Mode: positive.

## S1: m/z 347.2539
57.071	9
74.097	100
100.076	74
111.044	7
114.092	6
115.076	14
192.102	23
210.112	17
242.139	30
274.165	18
Formula candidates: C17H35N2O5+ (score 0.59, explains 61%). If right, neutral C17H34N2O5, [M+H]+. Under C17H35N2O5+: peaks explained: 274.165 C13H24NO5+, 115.076 C6H11O2+, 114.092 C6H12NO+, 111.044 C6H7O2+, 100.076 C5H10NO+, 74.097 C4H12N+, 57.071 C4H9+. Eluted at 281 s.

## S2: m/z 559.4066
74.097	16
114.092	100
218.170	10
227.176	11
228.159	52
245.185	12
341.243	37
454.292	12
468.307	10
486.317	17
C28H55N4O7+; most likely C28H51N3O7 as [M+NH4]+. No structure assigned. Eluted at 281 s.
Fragment ions: 74.097 C4H12N+; 114.092 C6H12NO+; 227.176 C12H23N2O2+; 228.159 C12H22NO3+; 341.243 C18H33N2O4+; 486.317 C24H44N3O7+ (C4H11N lost)

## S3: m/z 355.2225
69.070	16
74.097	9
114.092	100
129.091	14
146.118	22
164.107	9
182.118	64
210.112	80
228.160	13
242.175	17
The ion is C18H31N2O5+. This scan alone may not settle the call. Eluted at 281 s.
Fragment ions: 69.070 C5H9+; 74.097 C4H12N+; 114.092 C6H12NO+; 129.091 C7H13O2+; 146.118 C7H16NO2+; 164.107 C10H14NO+; 182.118 C10H16NO2+; 210.112 C11H16NO3+; 228.160 C12H22NO3+; 242.175 C13H24NO3+
Chance of each structure: 0.15 O=C(O)CCCCC(=O)NCCCCCCNC(=O)CCCCC(=O)O as [M+H-H2O]+; 0.04 O=C1CCCCC(=O)OC(=O)CCCCC(=O)NCCCCCCN1 as [M+H]+ (in silico); 0.81 other

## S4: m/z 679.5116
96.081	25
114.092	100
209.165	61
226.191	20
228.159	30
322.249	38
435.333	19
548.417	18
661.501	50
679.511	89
Tentative composition C36H67N6O6+. This scan alone may not settle the call. Eluted at 281 s.
Fragment ions: 96.081 C6H10N+; 114.092 C6H12NO+; 209.165 C12H21N2O+; 226.191 C12H24N3O+; 228.159 C12H22NO3+; 322.249 C16H30N6O+•; 435.333 C24H43N4O3+; 548.417 C30H54N5O4+; 679.511 C36H67N6O6+ precursor

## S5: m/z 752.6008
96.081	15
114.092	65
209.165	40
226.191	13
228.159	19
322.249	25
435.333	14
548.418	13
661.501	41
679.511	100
Fragments with one fitting formula: 114.092 C6H12NO+, 96.081 C6H10N+. Eluted at 282 s.

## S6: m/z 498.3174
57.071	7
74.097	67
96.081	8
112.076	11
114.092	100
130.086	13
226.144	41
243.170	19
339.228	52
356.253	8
Tentative composition C25H44N3O7+. Eluted at 283 s.
Fragment ions: 57.071 C4H9+; 74.097 C4H12N+; 96.081 C6H10N+; 112.076 C6H10NO+; 114.092 C6H12NO+; 130.086 C6H12NO2+; 226.144 C12H20NO3+; 243.170 C12H23N2O3+; 339.228 C18H31N2O4+

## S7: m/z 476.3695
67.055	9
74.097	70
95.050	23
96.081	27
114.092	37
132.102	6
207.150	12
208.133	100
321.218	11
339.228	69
Formula candidates: C24H50N3O6+ (score 0.36, explains 67%). Fragments with one fitting formula: 132.102 C6H14NO2+, 114.092 C6H12NO+, 96.081 C6H10N+, 95.050 C6H7O+, 74.097 C4H12N+, 67.055 C5H7+. Eluted at 284 s.

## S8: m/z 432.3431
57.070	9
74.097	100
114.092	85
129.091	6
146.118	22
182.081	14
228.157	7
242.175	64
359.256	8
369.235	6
Fragments with one fitting formula: 146.118 C7H16NO2+, 114.092 C6H12NO+, 74.097 C4H12N+, 57.070 C4H9+. Eluted at 285 s.

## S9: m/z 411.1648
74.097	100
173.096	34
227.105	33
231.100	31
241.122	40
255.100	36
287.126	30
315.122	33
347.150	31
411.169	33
C20H27O9+; most likely C20H26O9 as [M+H]+. No structure assigned. This scan alone may not settle the call. Eluted at 285 s.
Fragment ions: 173.096 C12H13O+; 347.150 C19H23O6+ (CH2O2 + H2O lost); 411.169 C20H27O9+ precursor
Chance of each structure for C20H26O9 [M+H]+: 0.16 Bruceine D, CC1=CC(=O)C(O)C2(C)C1CC1OC(=O)C(O)C3(O)C4(C)OCC13C2C(O)C4O; 0.05 13,21-dihydroeurycomanone, CC1=CC(=O)C(O)C2(C)C1CC1OC(=O)C(O)C3(O)C(C)C(O)C4(O)OCC13C42; 0.79 other

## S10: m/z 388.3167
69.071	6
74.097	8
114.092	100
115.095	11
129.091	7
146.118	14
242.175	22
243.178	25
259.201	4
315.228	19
Fragments with one fitting formula: 146.118 C7H16NO2+, 129.091 C7H13O2+, 114.092 C6H12NO+, 74.097 C4H12N+, 69.071 C5H9+. Eluted at 285 s.

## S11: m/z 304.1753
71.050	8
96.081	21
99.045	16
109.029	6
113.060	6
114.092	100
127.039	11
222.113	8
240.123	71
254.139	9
C14H26NO6+; most likely C14H25NO6 as [M+H]+. No structure assigned. Eluted at 286 s.
Fragment ions: 71.050 C4H7O+; 96.081 C6H10N+; 99.045 C5H7O2+; 109.029 C6H5O2+; 113.060 C6H9O2+; 114.092 C6H12NO+; 127.039 C6H7O3+; 222.113 C12H16NO3+ (C2H10O3 lost); 240.123 C12H18NO4+ (C2H8O2 lost); 254.139 C13H20NO4+ (CH6O2 lost)

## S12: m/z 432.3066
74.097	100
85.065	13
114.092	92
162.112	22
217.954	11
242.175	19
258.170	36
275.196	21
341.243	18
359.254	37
Tentative composition C21H42N3O6+. This scan alone may not settle the call. Eluted at 287 s.
Fragment ions: 74.097 C4H12N+; 85.065 C5H9O+; 114.092 C6H12NO+; 162.112 C7H16NO3+; 242.175 C13H24NO3+; 258.170 C13H24NO4+

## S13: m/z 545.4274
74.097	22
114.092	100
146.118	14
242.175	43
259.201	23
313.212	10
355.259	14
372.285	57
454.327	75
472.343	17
Tentative composition C28H57N4O6+. This ion alone may not settle the call. Eluted at 287 s.

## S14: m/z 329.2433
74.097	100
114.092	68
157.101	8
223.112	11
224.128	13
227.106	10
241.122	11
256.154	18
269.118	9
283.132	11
Tentative composition C17H33N2O4+. This scan alone may not settle the call. Eluted at 287 s.
Fragment ions: 74.097 C4H12N+; 114.092 C6H12NO+; 157.101 C12H13+; 256.154 C13H22NO4+ (C4H11N lost)

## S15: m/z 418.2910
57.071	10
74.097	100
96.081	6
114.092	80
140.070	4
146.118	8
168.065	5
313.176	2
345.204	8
Tentative composition C20H40N3O6+. This ion alone may not settle the call. Eluted at 288 s.
Fragment ions: 57.071 C4H9+; 74.097 C4H12N+; 96.081 C6H10N+; 114.092 C6H12NO+; 146.118 C7H16NO2+; 168.065 C8H10NO3+

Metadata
Source given for the study: environmental samples
Acquired on: Q Exactive
Method: LC-MS/MS positive mode, Q Exactive
Setting: CTD cast seawater
Material: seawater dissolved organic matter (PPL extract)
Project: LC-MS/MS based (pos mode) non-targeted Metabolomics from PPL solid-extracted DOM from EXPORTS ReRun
